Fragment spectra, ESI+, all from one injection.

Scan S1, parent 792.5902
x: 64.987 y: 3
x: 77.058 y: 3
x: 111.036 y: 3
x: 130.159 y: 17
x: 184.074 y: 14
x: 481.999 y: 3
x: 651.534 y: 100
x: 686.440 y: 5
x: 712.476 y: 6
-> Likely the lipid PC O-38:6 (C46H82NO7P, [M+H]+). Estimated probability 0.70. Eluted at 901 s.
Assigned peaks: 130.159 C8H20N+

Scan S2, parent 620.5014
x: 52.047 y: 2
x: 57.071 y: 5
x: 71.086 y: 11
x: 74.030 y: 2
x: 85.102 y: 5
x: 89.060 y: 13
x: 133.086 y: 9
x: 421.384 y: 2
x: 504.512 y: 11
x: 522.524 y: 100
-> Likely formula C34H70NO6P ([M+H]+, ion C34H71NO6P+). Estimated probability 0.97. Eluted at 921 s.
Assigned peaks: 522.524 C34H68NO2+ (H3PO4 lost); 85.102 C6H13+; 71.086 C5H11+; 57.071 C4H9+

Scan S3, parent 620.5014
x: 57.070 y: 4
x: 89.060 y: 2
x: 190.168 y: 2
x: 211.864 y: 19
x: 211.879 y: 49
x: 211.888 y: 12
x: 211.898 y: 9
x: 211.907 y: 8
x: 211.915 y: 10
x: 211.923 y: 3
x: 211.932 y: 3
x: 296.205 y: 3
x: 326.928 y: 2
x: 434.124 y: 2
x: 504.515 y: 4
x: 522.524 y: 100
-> Likely formula C34H70NO6P ([M+H]+, ion C34H71NO6P+). Estimated probability 0.95. Eluted at 928 s.
Assigned peaks: 522.524 C34H68NO2+ (H3PO4 lost)

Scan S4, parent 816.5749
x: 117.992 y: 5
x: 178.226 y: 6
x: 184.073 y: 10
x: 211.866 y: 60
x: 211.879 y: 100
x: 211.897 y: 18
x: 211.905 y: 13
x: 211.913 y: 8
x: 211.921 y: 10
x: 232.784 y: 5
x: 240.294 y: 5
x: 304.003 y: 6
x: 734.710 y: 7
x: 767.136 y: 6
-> Tentative composition C44H83NO10P+. This spectrum alone may not be enough to confirm it. Some main peaks are unassigned, so the spectrum may be mixed. Eluted at 904 s.

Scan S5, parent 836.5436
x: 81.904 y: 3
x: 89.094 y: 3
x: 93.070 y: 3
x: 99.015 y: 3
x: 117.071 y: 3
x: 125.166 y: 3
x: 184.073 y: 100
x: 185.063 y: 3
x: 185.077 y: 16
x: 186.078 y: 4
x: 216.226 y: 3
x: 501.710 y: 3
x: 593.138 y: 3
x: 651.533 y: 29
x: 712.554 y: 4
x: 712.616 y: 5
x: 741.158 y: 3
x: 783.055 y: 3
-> Likely formula C46H78NO10P ([M+H]+, ion C46H79NO10P+). This scan alone may not settle the call. Estimated probability 0.92. Eluted at 925 s.

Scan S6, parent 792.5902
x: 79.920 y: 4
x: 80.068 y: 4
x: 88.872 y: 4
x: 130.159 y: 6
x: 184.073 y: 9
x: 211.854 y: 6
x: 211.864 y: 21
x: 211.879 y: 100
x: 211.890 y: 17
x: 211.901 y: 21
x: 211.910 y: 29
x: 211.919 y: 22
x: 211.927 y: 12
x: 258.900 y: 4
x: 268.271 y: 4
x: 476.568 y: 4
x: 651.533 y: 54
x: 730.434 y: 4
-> Tentative composition C46H83NO7P+. Some main peaks are unassigned, so the spectrum may be mixed. Eluted at 917 s.

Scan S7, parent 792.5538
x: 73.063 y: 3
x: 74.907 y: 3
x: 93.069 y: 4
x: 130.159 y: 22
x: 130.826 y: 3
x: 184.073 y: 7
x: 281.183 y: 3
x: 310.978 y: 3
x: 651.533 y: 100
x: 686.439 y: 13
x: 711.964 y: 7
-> Ion formula C45H79NO8P+; adduct and structure open. Eluted at 903 s.

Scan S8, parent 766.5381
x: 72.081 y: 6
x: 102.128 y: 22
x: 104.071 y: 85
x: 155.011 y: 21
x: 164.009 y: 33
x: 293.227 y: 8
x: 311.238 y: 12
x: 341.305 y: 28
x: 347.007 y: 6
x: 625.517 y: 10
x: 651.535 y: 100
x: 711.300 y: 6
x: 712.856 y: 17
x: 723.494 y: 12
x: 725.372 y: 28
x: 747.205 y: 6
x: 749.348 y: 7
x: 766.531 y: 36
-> Tentative composition C43H77NO8P+. Estimated probability 0.79. Eluted at 900 s.
Assigned peaks: 766.531 C43H77NO8P+ (precursor); 651.535 C39H74NO4P+•; 341.305 C21H41O3+; 311.238 C22H31O+; 293.227 C22H29+; 155.011 C3H8O5P+; 104.071 C4H10NO2+; 102.128 C6H16N+; 72.081 C4H10N+

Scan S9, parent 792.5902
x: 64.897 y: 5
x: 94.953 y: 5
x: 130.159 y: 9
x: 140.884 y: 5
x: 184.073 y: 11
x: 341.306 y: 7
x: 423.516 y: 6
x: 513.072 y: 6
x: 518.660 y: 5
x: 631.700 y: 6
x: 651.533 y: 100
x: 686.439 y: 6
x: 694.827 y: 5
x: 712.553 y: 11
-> A weak lead: PC O-38:6, C46H82NO7P, [M+H]+. Estimated probability 0.68. Eluted at 910 s.
Assigned peaks: 341.306 C21H41O3+; 130.159 C8H20N+; 94.953 O4P+

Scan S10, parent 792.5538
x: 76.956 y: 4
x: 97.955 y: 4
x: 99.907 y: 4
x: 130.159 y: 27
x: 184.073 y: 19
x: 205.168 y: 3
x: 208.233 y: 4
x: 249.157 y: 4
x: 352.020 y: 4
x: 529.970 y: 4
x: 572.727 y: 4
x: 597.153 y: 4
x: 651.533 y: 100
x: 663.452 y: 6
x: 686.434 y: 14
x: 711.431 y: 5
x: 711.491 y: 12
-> Ion formula C45H79NO8P+; adduct and structure open. Eluted at 906 s.

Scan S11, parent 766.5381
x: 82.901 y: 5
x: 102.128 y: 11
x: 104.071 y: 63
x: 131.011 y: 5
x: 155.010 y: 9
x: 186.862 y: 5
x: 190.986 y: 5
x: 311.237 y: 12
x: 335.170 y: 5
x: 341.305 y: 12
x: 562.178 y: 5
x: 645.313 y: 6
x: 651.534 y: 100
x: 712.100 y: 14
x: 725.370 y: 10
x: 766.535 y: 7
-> Tentative composition C43H77NO8P+. Estimated probability 0.79. Eluted at 909 s.
Assigned peaks: 766.535 C43H77NO8P+ (precursor); 651.534 C39H74NO4P+•; 341.305 C21H41O3+; 311.237 C22H31O+; 155.010 C3H8O5P+; 131.011 CH8O5P+; 104.071 C4H10NO2+; 102.128 C6H16N+

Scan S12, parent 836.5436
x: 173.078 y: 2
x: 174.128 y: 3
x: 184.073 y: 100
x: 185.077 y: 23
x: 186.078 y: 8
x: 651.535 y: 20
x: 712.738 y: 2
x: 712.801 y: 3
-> Likely formula C46H78NO10P ([M+H]+, ion C46H79NO10P+). Class: Glycerophospholipids. This scan alone may not settle the call. Estimated probability 0.91. Eluted at 899 s.

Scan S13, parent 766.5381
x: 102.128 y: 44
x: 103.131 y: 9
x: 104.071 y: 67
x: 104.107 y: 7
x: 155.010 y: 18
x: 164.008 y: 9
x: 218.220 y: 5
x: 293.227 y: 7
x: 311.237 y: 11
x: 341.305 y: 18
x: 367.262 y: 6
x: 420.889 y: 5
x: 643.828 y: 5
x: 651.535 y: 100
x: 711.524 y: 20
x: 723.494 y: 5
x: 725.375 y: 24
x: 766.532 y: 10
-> Tentative composition C43H77NO8P+. Estimated probability 0.79. Eluted at 906 s.
Assigned peaks: 766.532 C43H77NO8P+ (precursor); 651.535 C39H74NO4P+•; 367.262 C18H40O5P+; 341.305 C21H41O3+; 311.237 C22H31O+; 293.227 C22H29+; 155.010 C3H8O5P+; 104.107 C5H14NO+; 104.071 C4H10NO2+; 102.128 C6H16N+

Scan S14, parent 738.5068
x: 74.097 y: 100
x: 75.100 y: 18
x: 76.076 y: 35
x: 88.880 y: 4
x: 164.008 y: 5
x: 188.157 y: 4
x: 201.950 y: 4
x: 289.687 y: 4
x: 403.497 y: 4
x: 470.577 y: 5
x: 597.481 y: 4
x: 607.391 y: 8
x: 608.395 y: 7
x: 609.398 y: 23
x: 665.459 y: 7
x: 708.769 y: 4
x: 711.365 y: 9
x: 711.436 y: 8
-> Small ions: 76.076 C3H10NO+, 74.097 C4H12N+. Eluted at 906 s.

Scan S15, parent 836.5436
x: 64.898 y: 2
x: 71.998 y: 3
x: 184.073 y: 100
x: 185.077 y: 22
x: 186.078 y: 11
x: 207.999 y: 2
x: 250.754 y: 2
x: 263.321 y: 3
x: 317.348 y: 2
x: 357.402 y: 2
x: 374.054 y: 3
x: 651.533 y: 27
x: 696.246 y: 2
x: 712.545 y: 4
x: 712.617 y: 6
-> Likely formula C46H78NO10P ([M+H]+, ion C46H79NO10P+). This scan alone may not settle the call. Estimated probability 0.92. Eluted at 915 s.
Assigned peaks: 712.545 C44H75NO4P+

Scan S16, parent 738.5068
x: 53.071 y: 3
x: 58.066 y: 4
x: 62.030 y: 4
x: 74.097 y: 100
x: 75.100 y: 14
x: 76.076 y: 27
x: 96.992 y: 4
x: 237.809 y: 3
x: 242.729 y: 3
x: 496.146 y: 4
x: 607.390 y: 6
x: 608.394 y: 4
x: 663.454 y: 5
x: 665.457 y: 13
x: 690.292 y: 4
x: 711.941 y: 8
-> Small ions: 76.076 C3H10NO+, 74.097 C4H12N+. Eluted at 903 s.

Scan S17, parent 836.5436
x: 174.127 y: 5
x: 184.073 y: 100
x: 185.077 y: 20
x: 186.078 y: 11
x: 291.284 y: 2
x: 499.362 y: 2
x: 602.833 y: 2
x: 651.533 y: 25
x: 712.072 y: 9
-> Likely formula C46H78NO10P ([M+H]+, ion C46H79NO10P+). Class: Glycerophospholipids. This scan alone may not settle the call. Estimated probability 0.92. Eluted at 909 s.
Assigned peaks: 174.127 C12H16N+

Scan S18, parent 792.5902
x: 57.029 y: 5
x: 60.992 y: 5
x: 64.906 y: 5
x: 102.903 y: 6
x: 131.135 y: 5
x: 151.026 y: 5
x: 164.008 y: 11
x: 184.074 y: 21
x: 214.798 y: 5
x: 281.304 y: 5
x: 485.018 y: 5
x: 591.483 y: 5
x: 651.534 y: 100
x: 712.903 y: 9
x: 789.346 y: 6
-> Likely the lipid PC O-38:6 (C46H82NO7P, [M+H]+). This scan alone may not settle the call. Estimated probability 0.81. Eluted at 923 s.
Assigned peaks: 60.992 CHO3+

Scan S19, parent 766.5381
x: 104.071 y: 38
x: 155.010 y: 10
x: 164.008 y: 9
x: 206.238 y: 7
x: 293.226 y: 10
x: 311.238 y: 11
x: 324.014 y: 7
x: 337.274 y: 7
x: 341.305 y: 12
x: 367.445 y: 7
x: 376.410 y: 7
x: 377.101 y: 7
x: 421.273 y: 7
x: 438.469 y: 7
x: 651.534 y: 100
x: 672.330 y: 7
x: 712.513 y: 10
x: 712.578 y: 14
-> Tentative composition C43H77NO8P+. Estimated probability 0.84. Eluted at 913 s.
Assigned peaks: 651.534 C39H74NO4P+•; 421.273 C28H37O3+; 341.305 C21H41O3+; 337.274 C21H37O3+; 311.238 C22H31O+; 293.226 C22H29+; 155.010 C3H8O5P+

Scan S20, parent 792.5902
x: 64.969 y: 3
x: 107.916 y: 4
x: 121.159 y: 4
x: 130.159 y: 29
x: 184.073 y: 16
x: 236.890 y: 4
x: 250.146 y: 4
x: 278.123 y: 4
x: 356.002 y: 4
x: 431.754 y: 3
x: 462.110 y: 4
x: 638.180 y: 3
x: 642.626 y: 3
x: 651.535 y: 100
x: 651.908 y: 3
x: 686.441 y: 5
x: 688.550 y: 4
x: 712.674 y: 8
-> A weak lead: PC O-38:6, C46H82NO7P, [M+H]+. Estimated probability 0.69. Eluted at 904 s.
Assigned peaks: 130.159 C8H20N+

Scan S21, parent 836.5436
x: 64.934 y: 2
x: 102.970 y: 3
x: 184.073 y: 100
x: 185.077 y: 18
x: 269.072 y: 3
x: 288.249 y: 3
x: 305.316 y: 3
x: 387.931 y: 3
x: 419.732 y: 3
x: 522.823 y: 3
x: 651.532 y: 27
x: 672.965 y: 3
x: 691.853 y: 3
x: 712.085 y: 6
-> Likely formula C46H78NO10P ([M+H]+, ion C46H79NO10P+). This scan alone may not settle the call. Estimated probability 0.92. Eluted at 928 s.

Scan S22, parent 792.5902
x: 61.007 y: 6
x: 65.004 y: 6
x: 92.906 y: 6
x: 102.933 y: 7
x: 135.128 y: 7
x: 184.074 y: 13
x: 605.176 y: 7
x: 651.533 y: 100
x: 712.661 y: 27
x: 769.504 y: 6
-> Likely the lipid PC O-38:6 (C46H82NO7P, [M+H]+). Estimated probability 0.75. Eluted at 913 s.

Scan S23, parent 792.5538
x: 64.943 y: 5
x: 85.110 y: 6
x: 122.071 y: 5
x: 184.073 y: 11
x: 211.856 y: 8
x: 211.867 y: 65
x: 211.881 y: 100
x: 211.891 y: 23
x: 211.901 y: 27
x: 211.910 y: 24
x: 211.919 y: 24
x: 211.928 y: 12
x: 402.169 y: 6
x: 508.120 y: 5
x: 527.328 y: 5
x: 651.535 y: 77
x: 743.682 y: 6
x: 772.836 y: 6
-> Tentative composition C45H79NO8P+. Some main peaks are unassigned, so the spectrum may be mixed. Eluted at 919 s.

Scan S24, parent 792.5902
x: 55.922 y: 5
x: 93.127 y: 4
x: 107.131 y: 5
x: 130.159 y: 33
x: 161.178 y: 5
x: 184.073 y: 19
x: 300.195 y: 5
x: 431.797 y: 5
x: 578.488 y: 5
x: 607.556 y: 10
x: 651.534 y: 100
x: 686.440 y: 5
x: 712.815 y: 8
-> A weak lead: PC O-38:6, C46H82NO7P, [M+H]+. Estimated probability 0.69. Eluted at 907 s.
Assigned peaks: 300.195 C19H26NO2+; 130.159 C8H20N+

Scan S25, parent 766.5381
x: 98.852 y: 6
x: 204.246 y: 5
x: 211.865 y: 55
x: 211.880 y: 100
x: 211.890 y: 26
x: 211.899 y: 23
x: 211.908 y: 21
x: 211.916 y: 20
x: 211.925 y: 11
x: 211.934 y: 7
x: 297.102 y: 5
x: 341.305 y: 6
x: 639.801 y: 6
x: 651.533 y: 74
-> Tentative composition C43H77NO8P+. Some main peaks are unassigned, so the spectrum may be mixed. Eluted at 922 s.

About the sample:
Source: Saccharomyces cerevisiae
MS platform: Q Exactive
Study design: Targeted lipidomics validation of LipidCreator transition lists in a yeast lipid matrix. Target lipids were spiked into Saccharomyces cerevisiae extract alongside decoy lipids to assess true and false identifications. No experimental group comparison is designed.
Material: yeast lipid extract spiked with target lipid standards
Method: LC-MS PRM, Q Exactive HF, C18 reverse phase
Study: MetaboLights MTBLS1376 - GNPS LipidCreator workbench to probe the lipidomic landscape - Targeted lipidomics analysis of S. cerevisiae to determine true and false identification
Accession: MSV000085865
